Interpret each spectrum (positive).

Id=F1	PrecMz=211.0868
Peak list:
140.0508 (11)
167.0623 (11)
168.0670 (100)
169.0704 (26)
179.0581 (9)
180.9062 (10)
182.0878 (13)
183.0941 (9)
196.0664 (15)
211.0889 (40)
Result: Ion C13H11N2O+, likely [M+H]+ of C13H10N2O; structure open. Retention 1.9 min.
Candidates, with the chance of each: Pyocyanin, C[n+]1c2ccccc2nc2c([O-])cccc21 as [M+H]+, p=0.30; 1-Methoxyphenazine, COc1cccc2nc3ccccc3nc12 as [M+H]+, p=0.09; C[n+]1c2ccccc2nc2cc(O)ccc21 as [M]+, p=0.06; something else, p=0.55

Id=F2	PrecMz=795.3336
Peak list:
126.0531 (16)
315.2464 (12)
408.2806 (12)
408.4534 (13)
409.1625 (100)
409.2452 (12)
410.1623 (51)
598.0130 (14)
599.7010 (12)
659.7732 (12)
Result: Tentative composition C44H52NaO12+. Another ion of the same compound would help confirm this. Retention 5.6 min.

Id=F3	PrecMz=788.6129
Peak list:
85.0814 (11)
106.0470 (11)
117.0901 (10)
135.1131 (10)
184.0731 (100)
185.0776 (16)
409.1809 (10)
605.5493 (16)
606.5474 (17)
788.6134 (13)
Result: Likely the lipid PC 36:1 (C44H86NO8P, [M+H]+). Retention 6.6 min.
Fragment ions: 788.6134 = precursor; 605.5493 = C39H73O4+; 117.0901 = C6H13O2+

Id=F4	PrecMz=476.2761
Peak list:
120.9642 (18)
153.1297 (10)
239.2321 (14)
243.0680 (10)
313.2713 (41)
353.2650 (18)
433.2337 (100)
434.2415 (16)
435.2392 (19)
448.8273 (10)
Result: Tentatively the lipid LPE 16:0 (C21H44NO7P, [M+Na]+). Retention 6.7 min.
Fragment ions: 433.2337 = C19H39NaO7P+ (C2H5N lost); 353.2650 = C19H38NaO4+; 313.2713 = C19H37O3+

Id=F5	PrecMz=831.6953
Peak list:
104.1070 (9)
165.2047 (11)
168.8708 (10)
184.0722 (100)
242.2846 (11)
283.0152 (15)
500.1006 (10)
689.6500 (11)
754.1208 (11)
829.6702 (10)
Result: Tentative composition C47H96N2O7P+. Retention 7.2 min.
Fragment ions: 242.2846 = C16H36N+; 104.1070 = C5H14NO+

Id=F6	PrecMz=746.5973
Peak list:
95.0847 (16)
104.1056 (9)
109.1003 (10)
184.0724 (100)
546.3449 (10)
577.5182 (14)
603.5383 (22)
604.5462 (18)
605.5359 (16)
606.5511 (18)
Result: Small ions: 104.1056 C5H14NO+. No formula scored well. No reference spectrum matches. Retention 7.3 min.

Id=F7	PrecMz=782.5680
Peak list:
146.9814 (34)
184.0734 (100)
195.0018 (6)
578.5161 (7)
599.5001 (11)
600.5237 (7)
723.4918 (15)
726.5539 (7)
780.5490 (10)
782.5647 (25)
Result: Likely the lipid PC 36:4 (C44H80NO8P, [M+H]+). Retention 8.4 min.
Fragment ions: 782.5647 = precursor; 723.4918 = C41H72O8P+ (C3H9N lost); 599.5001 = C39H67O4+

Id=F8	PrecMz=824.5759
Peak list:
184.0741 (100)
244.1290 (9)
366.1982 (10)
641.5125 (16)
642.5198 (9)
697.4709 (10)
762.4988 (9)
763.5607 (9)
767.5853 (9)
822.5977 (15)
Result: Likely the lipid PC 38:5;O (C46H82NO9P, [M+H]+). Retention 9.0 min.
Fragment ions: 763.5607 = C45H80O7P+ (CH3NO2 lost); 762.4988 = C43H73NO8P+ (C3H10O lost); 244.1290 = C8H23NO5P+

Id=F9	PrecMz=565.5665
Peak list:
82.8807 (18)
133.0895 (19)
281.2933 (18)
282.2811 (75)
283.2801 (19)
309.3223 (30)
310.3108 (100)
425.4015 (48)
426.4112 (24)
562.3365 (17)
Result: Ion formula C36H73N2O2+; adduct and structure open. A better scan would help confirm this. Much of the strong signal is not assigned to this ion. Retention 10.2 min.

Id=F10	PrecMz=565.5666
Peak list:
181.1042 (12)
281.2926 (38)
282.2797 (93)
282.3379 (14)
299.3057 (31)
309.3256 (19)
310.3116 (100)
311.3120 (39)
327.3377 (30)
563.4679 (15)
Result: Tentative composition C36H73N2O2+. Retention 10.3 min.
Candidates for C36H72N2O2 [M+H]+, with the chance of each: N-[2-(hexadecanoylamino)ethyl]octadecanamide, CCCCCCCCCCCCCCCCCC(=O)NCCNC(=O)CCCCCCCCCCCCCCC, p=0.29; N-[4-(hexadecanoylamino)butyl]hexadecanamide, CCCCCCCCCCCCCCCC(=O)NCCCCNC(=O)CCCCCCCCCCCCCCC, p=0.08; something else, p=0.63
Fragment ions: 327.3377 = C20H43N2O+; 310.3116 = C20H40NO+; 309.3256 = C20H41N2+; 299.3057 = C18H39N2O+; 282.2797 = C18H36NO+; 281.2926 = C18H37N2+

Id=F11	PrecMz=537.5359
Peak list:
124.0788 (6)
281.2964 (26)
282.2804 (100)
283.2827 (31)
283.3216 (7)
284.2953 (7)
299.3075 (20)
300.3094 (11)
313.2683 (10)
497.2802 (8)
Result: Ion C34H69N2O2+, likely [M+H]+ of C34H68N2O2; structure open. A better scan would help confirm this. Retention 10.5 min.
Candidates for C34H68N2O2 [M+H]+, with the chance of each: N-[2-(hexadecanoylamino)ethyl]hexadecanamide, CCCCCCCCCCCCCCCC(=O)NCCNC(=O)CCCCCCCCCCCCCCC, p=0.32; something else, p=0.68
Fragment ions: 284.2953 = C18H38NO+; 282.2804 = C18H36NO+; 281.2964 = C18H37N2+

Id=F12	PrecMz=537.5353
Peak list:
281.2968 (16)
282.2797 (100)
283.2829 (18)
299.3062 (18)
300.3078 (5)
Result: Ion C34H69N2O2+, likely [M+H]+ of C34H68N2O2; structure open. A better scan would help confirm this. Retention 10.5 min.
Candidates for C34H68N2O2 [M+H]+, with the chance of each: N-[2-(hexadecanoylamino)ethyl]hexadecanamide, CCCCCCCCCCCCCCCC(=O)NCCNC(=O)CCCCCCCCCCCCCCC, p=0.24; 2-hexyl-N-[2-(2-hexyldecanoylamino)ethyl]decanamide, CCCCCCCCC(CCCCCC)C(=O)NCCNC(=O)C(CCCCCC)CCCCCCCC, p=0.03; something else, p=0.73
Fragment ions: 299.3062 = C18H39N2O+; 282.2797 = C18H36NO+

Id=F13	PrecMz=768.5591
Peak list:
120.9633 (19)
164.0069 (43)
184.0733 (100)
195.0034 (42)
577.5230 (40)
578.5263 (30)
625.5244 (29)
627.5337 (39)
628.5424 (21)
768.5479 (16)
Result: Tentative composition C43H79NO8P+. A better scan would help confirm this. Retention 10.5 min.
Fragment ions: 768.5479 = precursor; 628.5424 = C37H75NO4P+; 627.5337 = C41H71O4+; 195.0034 = C5H8O6P+

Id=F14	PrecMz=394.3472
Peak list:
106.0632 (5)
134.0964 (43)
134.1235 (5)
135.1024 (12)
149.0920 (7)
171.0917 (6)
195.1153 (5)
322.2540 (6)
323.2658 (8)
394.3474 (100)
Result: [M+H]+ of C28H43N; a weak lead is DODPA, CC(C)(C)CC(C)(C)c1ccc(Nc2ccc(C(C)(C)CC(C)(C)C)cc2)cc1 or something close to it. Retention 10.6 min.

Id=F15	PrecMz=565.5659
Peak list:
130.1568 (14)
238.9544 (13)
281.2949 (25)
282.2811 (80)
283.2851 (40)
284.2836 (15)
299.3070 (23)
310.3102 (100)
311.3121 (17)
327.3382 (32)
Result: Tentative composition C36H73N2O2+. Retention 10.8 min.
Candidates for C36H72N2O2 [M+H]+, with the chance of each: N-[2-(hexadecanoylamino)ethyl]octadecanamide, CCCCCCCCCCCCCCCCCC(=O)NCCNC(=O)CCCCCCCCCCCCCCC, p=0.29; N-[4-(hexadecanoylamino)butyl]hexadecanamide, CCCCCCCCCCCCCCCC(=O)NCCCCNC(=O)CCCCCCCCCCCCCCC, p=0.09; something else, p=0.62
Fragment ions: 327.3382 = C20H43N2O+; 310.3102 = C20H40NO+; 299.3070 = C18H39N2O+; 281.2949 = C18H37N2+

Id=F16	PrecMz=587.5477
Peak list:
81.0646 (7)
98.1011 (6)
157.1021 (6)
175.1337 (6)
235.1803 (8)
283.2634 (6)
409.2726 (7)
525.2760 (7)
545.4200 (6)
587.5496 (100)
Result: Tentative composition C36H72N2NaO2+. Another ion of the same compound would help confirm this. Retention 10.8 min.

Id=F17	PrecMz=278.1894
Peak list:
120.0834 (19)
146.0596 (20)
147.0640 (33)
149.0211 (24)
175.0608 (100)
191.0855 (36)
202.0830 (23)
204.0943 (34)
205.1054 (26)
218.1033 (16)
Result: Tentative composition C20H24N+. Much of the strong signal is not assigned to this ion. Retention 10.9 min.

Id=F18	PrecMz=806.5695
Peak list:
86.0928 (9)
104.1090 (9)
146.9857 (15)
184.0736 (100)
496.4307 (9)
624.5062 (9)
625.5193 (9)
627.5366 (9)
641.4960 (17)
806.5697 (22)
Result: Ion C46H81NO8P+, likely [M+H]+ of C46H80NO8P; structure open. Retention 11.0 min.
Fragment ions: 806.5697 = precursor; 627.5366 = C41H71O4+; 496.4307 = C30H58NO4+

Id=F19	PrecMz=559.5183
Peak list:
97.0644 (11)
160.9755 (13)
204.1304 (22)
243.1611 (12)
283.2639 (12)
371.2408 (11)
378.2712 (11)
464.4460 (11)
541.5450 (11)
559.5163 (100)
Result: Ion formula C34H68N2NaO2+; adduct and structure open. Another ion of the same compound would help confirm this. Retention 11.0 min.

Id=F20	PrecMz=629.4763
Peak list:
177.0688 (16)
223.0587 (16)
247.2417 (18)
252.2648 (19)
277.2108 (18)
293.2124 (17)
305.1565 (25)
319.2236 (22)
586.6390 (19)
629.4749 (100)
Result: Tentative composition C37H66NaO6+. This spectrum alone may not be enough to confirm it. Retention 11.0 min.

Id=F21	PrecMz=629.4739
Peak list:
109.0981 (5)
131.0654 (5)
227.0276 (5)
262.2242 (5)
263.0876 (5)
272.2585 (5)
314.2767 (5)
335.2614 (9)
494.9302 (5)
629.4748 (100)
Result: Tentative composition C37H66NaO6+. Another ion of the same compound would help confirm this. Retention 11.2 min.

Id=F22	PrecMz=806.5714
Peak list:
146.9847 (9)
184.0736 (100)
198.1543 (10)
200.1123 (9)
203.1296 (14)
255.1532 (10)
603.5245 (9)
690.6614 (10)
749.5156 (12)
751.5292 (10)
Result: Likely the lipid PC 38:6 (C46H80NO8P, [M+H]+). Retention 11.5 min.
Fragment ions: 751.5292 = C43H76O8P+ (C3H5N lost); 749.5156 = C43H74O8P+ (C3H7N lost); 146.9847 = C4H4O4P+

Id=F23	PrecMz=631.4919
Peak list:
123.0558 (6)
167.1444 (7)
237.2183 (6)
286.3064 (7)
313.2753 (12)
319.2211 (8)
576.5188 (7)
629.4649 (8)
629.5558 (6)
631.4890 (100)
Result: Tentative composition C39H67O6+. A better scan would help confirm this. Retention 11.7 min.

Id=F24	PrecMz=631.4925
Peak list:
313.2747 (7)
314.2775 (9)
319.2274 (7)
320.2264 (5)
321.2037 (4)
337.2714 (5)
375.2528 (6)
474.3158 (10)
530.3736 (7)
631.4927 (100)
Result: Tentative composition C37H68NaO6+. Another ion of the same compound would help confirm this. Retention 11.8 min.

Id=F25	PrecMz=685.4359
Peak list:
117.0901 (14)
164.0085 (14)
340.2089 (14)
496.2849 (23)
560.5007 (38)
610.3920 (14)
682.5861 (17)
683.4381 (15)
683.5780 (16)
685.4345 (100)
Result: Tentative composition C42H63NaO4P+. Another ion of the same compound would help confirm this. Retention 12.8 min.

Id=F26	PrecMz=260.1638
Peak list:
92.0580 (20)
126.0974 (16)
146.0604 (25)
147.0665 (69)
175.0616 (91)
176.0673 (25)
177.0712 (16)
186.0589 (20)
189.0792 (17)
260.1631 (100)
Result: Likely 2-heptyl-3-hydroxy-4(1H)-Quinolone, CCCCCCCc1nc2ccccc2c(O)c1O or a close isomer (C16H21NO2, [M+H]+). Class: Quinolines and derivatives. Retention 12.9 min.
Candidates for C16H21NO2 [M+H]+, with the chance of each: 2-heptyl-3-hydroxy-4(1H)-Quinolone, CCCCCCCc1nc2ccccc2c(O)c1O, p=0.43; something else, p=0.57
Fragment ions: 260.1631 = precursor; 146.0604 = C9H8NO+

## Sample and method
Source given for the study: Homo sapiens
Mass spectrometer: maXis
Study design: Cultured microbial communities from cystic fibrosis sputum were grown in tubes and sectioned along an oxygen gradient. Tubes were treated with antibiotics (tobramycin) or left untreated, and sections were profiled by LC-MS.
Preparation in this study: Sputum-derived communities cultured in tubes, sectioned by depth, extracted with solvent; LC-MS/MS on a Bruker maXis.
Sample metadata: material: sputum culture section
Project: 3D WinCF Tubes
